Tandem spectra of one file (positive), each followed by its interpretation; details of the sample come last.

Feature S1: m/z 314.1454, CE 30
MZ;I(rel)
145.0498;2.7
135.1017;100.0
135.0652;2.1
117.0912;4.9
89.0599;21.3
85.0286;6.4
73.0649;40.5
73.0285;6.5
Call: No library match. Candidate ion formulas, none certain: C11H24NO9+ 0.71. If C11H24NO9+: main product ions: 135.1017 C6H15O3+, 117.0912 C6H13O2+, 89.0599 C4H9O2+, 85.0286 C4H5O2+, 73.0649 C4H9O+, 73.0285 C3H5O2+. The spectrum may be mixed. Retention 4.1 min.

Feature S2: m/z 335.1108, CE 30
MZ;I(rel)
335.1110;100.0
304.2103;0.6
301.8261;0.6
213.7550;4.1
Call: Ion formula C12H24KO8+; adduct and structure open. This ion alone may not settle the call. Retention 4.1 min.

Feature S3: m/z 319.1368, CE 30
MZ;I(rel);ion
319.1367;100.0;C12H24NaO8+ (precursor)
214.2197;0.6;
157.0839;1.8;C6H14NaO3+
Call: Ion C12H24NaO8+, likely [M+Na]+ of C12H24O8; structure open. This scan alone may not settle the call. (p = 0.92). Retention 4.2 min.

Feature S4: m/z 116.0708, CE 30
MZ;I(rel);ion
116.0710;28.7;C5H10NO2+ (precursor)
74.0963;5.9;
70.0653;100.0;C4H8N+ (loss of CH2O2)
Call: Likely Proline, O=C(O)C1CCCN1 or a close isomer (C5H9NO2, [M+H]+). Likely class: Carboxylic acids and derivatives. (p = 0.79). Retention 4.3 min.
Chance of each structure for C5H9NO2 [M+H]+: Proline, O=C(O)C1CCCN1 (0.39); 2-(prop-1-enylamino)acetic acid, CC=CNCC(=O)O (0.03); not listed (0.58)

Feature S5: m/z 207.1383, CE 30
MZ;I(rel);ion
207.1382;39.9;C13H19O2+ (precursor)
189.1277;23.6;C13H17O+ (loss of H2O)
189.0922;15.0;
175.0392;88.8;
171.1169;10.2;C13H15+ (loss of 2 H2O)
163.1115;8.9;C11H15O+ (loss of C2H4O)
161.0963;36.2;C11H13O+ (loss of C2H6O)
151.0757;28.5;C9H11O2+ (loss of C4H8)
149.0964;22.3;C10H13O+ (loss of C3H6O)
147.1171;15.6;C11H15+ (loss of C2H4O2)
147.0806;18.3;C10H11O+ (loss of C3H8O)
147.0444;46.1;
133.1015;15.6;C10H13+ (loss of C3H6O2)
123.0807;35.5;C8H11O+ (loss of C5H8O)
119.0859;11.8;C9H11+ (loss of C4H8O2)
119.0494;42.5;C8H7O+ (loss of C5H12O)
109.0649;100.0;C7H9O+ (loss of C6H10O)
107.0857;11.2;C8H11+
105.0699;12.1;C8H9+
95.0858;9.1;C7H11+
91.0544;18.1;C7H7+
83.0492;9.0;C5H7O+
Call: Ion C13H19O2+, likely [M+H]+ of C13H18O2; structure open. (p = 0.75). Retention 4.3 min.
Chance of each structure for C13H18O2 [M+H]+: CC1=CCC2(O1)C(C)=CC(=O)CC2(C)C (0.08); 3,5,5-trimethyl-4-[(E)-3-oxobut-1-enyl]cyclohex-2-en-1-one, CC(=O)C=CC1C(C)=CC(=O)CC1(C)C (0.08); CC1=CC2=CCC(C)(C)C2(O)CC(=O)C1 (0.04); not listed (0.80)

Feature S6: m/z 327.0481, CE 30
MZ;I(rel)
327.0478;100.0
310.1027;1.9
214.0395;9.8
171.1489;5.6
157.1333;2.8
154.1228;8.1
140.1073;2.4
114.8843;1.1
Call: Ion formula C12H16KO8+; adduct and structure open. This ion alone may not settle the call. Retention 4.3 min.

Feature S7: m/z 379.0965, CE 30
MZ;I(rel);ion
379.0962;23.3;C17H19N2O6S+ (precursor)
217.0434;100.0;C11H9N2OS+
Call: Ion formula probably C17H19N2O6S+. (p = 0.67). Retention 4.3 min.
Chance of each structure for C17H18N2O6S [M+H]+: Hydroxycamalexin-O-hexoside, OCC1OC(Oc2ccc3[nH]cc(-c4nccs4)c3c2)C(O)C(O)C1O (0.20); Cc1cc(-c2ccco2)c(C#N)c(=S)n1C1OC(CO)C(O)C(O)C1O (0.05); not listed (0.75)

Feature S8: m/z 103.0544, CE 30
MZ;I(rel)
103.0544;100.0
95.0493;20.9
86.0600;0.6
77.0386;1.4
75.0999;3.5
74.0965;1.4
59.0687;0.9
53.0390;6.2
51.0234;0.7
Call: Ion formula C8H7+; adduct and structure open. Retention 4.3 min.

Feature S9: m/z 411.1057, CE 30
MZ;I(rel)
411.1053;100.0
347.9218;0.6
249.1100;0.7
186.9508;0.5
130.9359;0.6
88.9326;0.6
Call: Ion formula probably C20H20NaO8+. This scan alone may not settle the call. Retention 4.4 min.

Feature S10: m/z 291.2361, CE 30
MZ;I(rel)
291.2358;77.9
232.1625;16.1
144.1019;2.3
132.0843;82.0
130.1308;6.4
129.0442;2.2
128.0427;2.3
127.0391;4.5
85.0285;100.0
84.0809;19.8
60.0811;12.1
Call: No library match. Formula: undetermined. Losses from the precursor: C3H9N to 232.1625. By mass alone: 85.0285 C4H5O2+, 84.0809 C5H10N+, 60.0811 C3H10N+. Often a marker: 85.0285 (the acylcarnitine marker), 84.0809 (lysine or pipecolate immonium); isomers are possible. Retention 4.4 min.

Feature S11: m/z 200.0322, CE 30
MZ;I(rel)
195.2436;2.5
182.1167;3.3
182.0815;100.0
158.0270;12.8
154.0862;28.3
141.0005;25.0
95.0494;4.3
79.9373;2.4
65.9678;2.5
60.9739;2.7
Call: Ion formula C6H11KNO4+; adduct and structure open. This ion alone may not settle the call. Some main peaks are unassigned, so the spectrum may be mixed. Retention 4.5 min.

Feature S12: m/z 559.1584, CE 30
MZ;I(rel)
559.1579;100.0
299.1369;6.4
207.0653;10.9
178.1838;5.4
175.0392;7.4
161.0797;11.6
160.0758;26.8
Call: Ion formula C26H32KO11+; adduct and structure open. This ion alone may not settle the call. Retention 4.5 min.

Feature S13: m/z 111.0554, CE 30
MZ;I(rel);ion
111.0555;100.0;C5H7N2O+ (precursor)
96.0681;4.4;
84.0811;1.7;
83.0605;39.2;C4H7N2+ (loss of CO)
82.0526;25.2;
70.0652;10.1;
69.0447;1.1;
55.0546;1.4;
Call: Likely Imidazole-4-acetaldehyde, O=CCc1c[nH]cn1 (C5H6N2O, [M+H]+). (p = 0.72) The spectrum may be mixed. Retention 4.5 min.
Chance of each structure for C5H6N2O [M+H]+: Imidazole-4-acetaldehyde, O=CCc1c[nH]cn1 (0.72); not listed (0.28)

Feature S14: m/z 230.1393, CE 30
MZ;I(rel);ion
230.1397;100.0;C11H20NO4+ (precursor)
212.1290;1.2;
184.1335;48.8;C10H18NO2+ (loss of CH2O2)
131.0336;1.3;
124.0869;3.1;
102.0552;9.5;C4H8NO2+
100.1122;27.3;C6H14N+
85.0284;7.5;C4H5O2+
83.0857;1.0;
Call: Tentatively 2-(cyclohexylamino)pentanedioic acid, O=C(O)CCC(NC1CCCCC1)C(=O)O (C11H19NO4, [M+H]+). (p = 0.61). Retention 4.5 min.
Chance of each structure for C11H19NO4 [M+H]+: 2-(cyclohexylamino)pentanedioic acid, O=C(O)CCC(NC1CCCCC1)C(=O)O (0.61); not listed (0.39)

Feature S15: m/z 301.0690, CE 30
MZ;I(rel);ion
287.9806;4.0;
184.8226;3.9;
163.9663;4.3;
145.0498;4.7;C6H9O4+
139.0873;23.6;
139.0390;100.0;C7H7O3+
128.0710;4.2;
125.0709;31.6;
121.0766;4.8;
121.0290;5.2;C7H5O2+
95.0491;7.7;C6H7O+
85.0288;7.0;C4H5O2+
Call: Ion C11H18KO7+, likely [M+K]+ of C11H18O7; structure open. This ion alone may not settle the call. (p = 0.88). Retention 4.6 min.

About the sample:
Organism or sample type: Arabidopsis thaliana
Acquired on: Thermo Q Exactive HF hybrid Orbitrap
Method: HILIC amide, positive mode
Material: plant tissue
Study: Arabidopsis Nit1 knockout metabolomics
